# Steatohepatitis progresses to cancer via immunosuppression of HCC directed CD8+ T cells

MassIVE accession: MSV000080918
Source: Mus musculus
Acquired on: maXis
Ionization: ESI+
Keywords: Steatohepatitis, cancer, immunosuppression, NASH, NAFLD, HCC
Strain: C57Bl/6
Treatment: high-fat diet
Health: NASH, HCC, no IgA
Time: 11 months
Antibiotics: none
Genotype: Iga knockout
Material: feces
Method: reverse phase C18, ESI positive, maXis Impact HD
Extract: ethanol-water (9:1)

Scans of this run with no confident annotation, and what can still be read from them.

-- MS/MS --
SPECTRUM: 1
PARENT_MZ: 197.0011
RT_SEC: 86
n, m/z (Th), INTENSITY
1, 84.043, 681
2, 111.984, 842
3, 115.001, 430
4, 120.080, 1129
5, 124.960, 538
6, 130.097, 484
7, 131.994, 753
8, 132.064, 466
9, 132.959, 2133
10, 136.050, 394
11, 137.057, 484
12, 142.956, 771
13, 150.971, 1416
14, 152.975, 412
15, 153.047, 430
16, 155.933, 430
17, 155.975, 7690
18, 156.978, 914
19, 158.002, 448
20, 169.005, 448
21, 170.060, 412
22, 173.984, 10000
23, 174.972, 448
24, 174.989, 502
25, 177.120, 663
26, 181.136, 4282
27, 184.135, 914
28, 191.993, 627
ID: Likely inorganic or metal-containing ion. Confidence 0.80.

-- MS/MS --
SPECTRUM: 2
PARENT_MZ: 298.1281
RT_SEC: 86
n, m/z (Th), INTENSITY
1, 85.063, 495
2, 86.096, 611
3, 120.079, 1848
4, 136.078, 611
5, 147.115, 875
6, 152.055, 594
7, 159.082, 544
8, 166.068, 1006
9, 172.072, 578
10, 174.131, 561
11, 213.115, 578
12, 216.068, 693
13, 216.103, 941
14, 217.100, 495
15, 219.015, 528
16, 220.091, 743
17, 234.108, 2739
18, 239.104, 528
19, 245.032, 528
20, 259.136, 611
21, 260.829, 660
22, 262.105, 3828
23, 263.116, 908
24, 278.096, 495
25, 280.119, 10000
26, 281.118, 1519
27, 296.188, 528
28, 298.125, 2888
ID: Ion formula probably C14H20NO6+.

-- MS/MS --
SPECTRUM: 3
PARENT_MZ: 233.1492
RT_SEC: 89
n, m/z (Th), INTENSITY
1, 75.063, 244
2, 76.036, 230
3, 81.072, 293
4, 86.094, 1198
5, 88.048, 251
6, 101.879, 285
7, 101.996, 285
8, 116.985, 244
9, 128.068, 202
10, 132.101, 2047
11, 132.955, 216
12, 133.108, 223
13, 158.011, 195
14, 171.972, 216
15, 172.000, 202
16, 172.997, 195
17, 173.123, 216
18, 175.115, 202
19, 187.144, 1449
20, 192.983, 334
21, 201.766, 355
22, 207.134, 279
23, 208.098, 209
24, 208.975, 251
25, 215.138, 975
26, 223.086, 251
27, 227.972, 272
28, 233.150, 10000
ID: C10H21N2O4+; most likely C10H20N2O4 as [M+H]+. No structure assigned.

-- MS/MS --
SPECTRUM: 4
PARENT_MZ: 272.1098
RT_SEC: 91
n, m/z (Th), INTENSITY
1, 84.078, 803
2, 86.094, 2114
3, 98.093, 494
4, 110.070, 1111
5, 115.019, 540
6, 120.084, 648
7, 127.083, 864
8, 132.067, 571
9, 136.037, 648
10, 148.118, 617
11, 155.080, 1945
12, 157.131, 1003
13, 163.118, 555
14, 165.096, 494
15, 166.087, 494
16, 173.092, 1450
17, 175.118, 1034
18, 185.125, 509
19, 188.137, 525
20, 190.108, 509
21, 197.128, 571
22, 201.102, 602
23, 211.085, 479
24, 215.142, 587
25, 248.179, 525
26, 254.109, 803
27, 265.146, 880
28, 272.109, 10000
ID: Ion formula probably C10H19NNaO6+. Another ion of the same compound would help confirm this.

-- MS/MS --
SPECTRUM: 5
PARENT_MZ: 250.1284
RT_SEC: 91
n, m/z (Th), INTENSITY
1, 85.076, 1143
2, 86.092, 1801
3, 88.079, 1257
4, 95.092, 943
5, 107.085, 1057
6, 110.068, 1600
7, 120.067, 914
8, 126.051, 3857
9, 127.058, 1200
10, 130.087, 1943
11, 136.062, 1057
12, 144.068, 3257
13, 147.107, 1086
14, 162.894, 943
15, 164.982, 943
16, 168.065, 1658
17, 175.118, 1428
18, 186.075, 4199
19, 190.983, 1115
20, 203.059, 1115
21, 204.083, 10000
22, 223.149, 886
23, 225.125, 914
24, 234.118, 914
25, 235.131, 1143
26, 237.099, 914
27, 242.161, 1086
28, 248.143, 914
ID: The ion is C10H20NO6+. This scan alone may not settle the call. Some main peaks are unassigned, so the spectrum may be mixed.

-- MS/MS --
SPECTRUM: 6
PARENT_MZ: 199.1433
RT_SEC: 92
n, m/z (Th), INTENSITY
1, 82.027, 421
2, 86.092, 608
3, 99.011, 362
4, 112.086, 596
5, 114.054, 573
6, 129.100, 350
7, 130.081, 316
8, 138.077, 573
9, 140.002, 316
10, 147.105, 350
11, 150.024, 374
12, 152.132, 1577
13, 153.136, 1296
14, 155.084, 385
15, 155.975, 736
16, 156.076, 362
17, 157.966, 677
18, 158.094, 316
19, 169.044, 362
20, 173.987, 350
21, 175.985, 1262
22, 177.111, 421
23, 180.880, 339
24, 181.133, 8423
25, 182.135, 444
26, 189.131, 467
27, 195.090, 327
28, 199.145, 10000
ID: Candidate ion formulas, none certain: C10H19N2O2+, score 0.38. Losses from the precursor: H2O to 181.133. Low-mass fragments fit 114.054 C5H8NO2+.

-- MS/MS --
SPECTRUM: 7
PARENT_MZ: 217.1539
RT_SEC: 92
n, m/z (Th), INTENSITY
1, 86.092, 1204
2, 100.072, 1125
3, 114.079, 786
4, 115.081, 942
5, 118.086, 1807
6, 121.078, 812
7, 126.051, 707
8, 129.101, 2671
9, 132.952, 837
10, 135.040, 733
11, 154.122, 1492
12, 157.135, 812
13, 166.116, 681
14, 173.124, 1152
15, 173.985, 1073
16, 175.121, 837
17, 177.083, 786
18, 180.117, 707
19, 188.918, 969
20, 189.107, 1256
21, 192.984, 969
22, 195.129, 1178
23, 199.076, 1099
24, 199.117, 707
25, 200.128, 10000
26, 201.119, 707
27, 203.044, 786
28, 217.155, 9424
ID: C10H21N2O3+; most likely C10H20N2O3 as [M+H]+. No structure assigned. Class: Carboxylic acids and derivatives. This scan alone may not settle the call. Confidence 0.91.
Fragment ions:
  m/z 118.086 C5H12NO2+
  m/z 129.101 C6H13N2O+
  m/z 154.122 C9H16NO+
  m/z 200.128 C10H18NO3+
  m/z 217.155 C10H21N2O3+ precursor
Chance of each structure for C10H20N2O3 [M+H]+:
  2-(5-aminopentanoylamino)-3-methylbutanoic acid, CC(C)C(NC(=O)CCCCN)C(=O)O: 0.31
  not listed: 0.69

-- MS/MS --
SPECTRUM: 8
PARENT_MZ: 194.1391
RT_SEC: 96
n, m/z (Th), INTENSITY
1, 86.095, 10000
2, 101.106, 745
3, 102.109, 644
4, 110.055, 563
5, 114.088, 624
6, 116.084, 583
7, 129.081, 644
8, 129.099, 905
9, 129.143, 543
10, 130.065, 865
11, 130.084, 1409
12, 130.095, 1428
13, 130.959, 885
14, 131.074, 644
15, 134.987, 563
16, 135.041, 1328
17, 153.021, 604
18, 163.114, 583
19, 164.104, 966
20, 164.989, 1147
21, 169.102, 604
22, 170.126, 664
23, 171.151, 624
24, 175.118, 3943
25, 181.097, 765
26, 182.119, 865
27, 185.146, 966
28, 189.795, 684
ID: Low-mass fragments fit 101.106 C5H13N2+.

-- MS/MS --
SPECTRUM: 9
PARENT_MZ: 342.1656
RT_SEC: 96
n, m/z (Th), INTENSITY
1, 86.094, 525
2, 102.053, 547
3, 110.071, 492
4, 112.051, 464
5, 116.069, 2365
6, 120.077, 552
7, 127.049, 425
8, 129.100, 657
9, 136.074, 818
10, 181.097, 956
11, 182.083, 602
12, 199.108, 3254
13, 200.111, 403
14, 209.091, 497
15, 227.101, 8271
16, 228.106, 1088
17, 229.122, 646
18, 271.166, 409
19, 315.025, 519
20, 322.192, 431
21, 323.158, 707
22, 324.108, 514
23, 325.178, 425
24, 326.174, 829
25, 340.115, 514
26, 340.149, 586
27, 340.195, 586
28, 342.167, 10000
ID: Ion formula probably C15H24N3O6+. This scan alone may not settle the call. Confidence 0.70.
Fragment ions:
  m/z 110.071 C5H8N3+
  m/z 127.049 C5H7N2O2+
  m/z 136.074 C8H10NO+
  m/z 181.097 C9H13N2O2+
  m/z 209.091 C10H13N2O3+
  m/z 227.101 C10H15N2O4+
  m/z 342.167 C15H24N3O6+ precursor

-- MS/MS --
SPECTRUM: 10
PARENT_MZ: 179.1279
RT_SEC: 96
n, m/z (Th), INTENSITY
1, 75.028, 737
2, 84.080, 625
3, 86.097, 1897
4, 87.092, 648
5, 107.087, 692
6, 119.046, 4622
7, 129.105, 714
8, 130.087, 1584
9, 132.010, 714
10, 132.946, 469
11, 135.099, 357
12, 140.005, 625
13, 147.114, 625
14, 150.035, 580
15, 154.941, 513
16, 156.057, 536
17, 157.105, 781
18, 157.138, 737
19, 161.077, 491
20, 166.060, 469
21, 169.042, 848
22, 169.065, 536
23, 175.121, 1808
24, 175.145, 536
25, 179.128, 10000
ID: Low-mass fragments fit 87.092 C4H11N2+, 86.097 C5H12N+, 84.080 C5H10N+. Commonly read as 86.097 (leucine or isoleucine immonium), though other structures fit.

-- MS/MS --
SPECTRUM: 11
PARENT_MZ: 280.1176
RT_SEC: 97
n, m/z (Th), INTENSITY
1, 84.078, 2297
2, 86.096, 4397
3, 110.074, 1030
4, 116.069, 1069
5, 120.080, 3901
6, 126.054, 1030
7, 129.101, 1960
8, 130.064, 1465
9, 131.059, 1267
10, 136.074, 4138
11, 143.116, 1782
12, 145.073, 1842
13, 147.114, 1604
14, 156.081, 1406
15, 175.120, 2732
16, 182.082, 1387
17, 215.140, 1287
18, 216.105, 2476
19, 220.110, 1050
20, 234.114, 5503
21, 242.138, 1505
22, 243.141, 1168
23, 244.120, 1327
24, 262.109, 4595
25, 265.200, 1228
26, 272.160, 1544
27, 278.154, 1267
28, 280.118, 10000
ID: Ion formula probably C14H18NO5+.

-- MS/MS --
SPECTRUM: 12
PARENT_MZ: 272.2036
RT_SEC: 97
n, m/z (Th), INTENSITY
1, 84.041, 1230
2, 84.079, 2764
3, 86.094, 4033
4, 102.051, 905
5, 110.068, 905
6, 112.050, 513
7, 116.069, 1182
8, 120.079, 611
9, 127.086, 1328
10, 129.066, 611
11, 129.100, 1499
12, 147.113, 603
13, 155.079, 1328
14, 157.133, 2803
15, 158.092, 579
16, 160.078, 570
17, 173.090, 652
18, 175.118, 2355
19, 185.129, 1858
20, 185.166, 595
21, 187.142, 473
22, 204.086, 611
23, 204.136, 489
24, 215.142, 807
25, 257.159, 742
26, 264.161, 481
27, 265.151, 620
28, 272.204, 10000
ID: Not annotated.

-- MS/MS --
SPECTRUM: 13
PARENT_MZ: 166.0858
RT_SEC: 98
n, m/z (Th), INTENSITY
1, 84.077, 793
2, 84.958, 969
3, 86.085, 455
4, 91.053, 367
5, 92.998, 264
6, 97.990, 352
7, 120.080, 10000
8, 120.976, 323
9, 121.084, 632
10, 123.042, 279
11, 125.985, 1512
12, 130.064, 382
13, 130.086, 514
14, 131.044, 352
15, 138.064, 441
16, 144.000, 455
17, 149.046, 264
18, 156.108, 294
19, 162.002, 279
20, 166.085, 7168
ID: [M+H]+ of C9H11NO2; best candidate, uncertain: Phenylalanine, NC(Cc1ccccc1)C(=O)O. Class: Carboxylic acids and derivatives. Confidence 0.53.
Fragment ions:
  m/z 120.080 C8H10N+
  m/z 166.085 C9H12NO2+ precursor
Chance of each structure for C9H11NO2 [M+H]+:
  Phenylalanine, NC(Cc1ccccc1)C(=O)O: 0.53
  not listed: 0.47

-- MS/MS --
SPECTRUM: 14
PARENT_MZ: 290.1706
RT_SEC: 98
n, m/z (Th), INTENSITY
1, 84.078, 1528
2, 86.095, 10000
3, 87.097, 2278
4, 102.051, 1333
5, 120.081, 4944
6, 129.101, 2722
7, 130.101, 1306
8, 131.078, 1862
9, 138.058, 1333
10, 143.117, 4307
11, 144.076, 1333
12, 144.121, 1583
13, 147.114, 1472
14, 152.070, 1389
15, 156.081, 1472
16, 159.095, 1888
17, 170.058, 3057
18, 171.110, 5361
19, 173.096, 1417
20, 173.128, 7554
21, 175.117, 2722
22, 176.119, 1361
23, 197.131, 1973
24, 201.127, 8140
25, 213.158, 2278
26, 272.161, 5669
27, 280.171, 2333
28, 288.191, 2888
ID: The ion is C12H24N3O5+. This scan alone may not settle the call.

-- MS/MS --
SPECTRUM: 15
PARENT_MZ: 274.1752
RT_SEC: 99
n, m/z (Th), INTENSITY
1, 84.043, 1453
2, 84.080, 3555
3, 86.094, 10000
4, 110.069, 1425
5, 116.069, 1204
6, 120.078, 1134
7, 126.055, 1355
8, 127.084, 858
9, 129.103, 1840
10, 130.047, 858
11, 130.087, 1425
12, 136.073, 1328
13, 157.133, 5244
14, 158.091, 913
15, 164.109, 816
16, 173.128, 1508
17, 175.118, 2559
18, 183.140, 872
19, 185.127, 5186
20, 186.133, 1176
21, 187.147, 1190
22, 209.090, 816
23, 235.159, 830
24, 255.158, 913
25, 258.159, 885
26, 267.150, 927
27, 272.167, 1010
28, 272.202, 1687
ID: C12H24N3O4+; most likely C12H23N3O4 as [M+H]+. No structure assigned.

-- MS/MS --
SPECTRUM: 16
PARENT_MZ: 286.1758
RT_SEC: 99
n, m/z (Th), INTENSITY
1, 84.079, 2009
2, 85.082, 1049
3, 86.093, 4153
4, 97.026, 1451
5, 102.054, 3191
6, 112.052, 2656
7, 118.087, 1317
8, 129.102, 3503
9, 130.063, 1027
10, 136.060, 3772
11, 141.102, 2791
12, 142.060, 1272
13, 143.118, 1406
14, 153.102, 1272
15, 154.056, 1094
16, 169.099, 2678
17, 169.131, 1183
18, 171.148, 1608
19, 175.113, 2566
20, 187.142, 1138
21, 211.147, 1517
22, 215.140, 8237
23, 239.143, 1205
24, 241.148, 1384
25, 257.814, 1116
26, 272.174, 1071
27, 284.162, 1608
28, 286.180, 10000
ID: Low-mass fragments fit 153.102 C8H13N2O+, 142.060 C5H8N3O2+, 141.102 C7H13N2O+, 118.087 C5H12NO2+, 102.054 C4H8NO2+.

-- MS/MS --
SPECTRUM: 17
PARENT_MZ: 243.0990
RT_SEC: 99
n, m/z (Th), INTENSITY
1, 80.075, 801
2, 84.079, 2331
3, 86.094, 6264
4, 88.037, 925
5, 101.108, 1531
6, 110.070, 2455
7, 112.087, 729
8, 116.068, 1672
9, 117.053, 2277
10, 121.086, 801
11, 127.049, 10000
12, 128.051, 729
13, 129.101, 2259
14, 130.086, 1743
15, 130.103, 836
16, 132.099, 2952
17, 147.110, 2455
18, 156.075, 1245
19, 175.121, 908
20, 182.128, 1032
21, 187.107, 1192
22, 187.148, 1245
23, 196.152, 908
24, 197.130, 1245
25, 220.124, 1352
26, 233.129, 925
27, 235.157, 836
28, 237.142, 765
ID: The ion is C10H15N2O5+. This scan alone may not settle the call.

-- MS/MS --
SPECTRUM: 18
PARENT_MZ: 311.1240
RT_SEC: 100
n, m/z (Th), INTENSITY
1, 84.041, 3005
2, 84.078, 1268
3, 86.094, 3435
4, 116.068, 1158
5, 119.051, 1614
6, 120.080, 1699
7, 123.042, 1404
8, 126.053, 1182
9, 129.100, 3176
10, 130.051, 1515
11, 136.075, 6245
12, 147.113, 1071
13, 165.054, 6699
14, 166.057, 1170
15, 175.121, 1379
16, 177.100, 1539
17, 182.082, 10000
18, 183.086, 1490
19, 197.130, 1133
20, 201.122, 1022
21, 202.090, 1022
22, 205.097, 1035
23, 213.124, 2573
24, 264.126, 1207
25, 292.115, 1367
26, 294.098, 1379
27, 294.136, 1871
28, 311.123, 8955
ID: The ion is C14H19N2O6+. This scan alone may not settle the call.

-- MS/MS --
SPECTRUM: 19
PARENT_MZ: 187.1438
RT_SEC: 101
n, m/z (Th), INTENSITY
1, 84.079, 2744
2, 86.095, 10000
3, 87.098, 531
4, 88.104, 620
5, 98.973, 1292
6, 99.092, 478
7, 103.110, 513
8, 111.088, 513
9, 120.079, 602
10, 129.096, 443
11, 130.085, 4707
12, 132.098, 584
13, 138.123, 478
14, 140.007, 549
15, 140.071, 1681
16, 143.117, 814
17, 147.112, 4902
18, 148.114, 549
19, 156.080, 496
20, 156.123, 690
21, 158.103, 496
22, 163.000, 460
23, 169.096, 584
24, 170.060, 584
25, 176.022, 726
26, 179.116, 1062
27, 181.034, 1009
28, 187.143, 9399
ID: The ion is C9H19N2O2+. This scan alone may not settle the call.
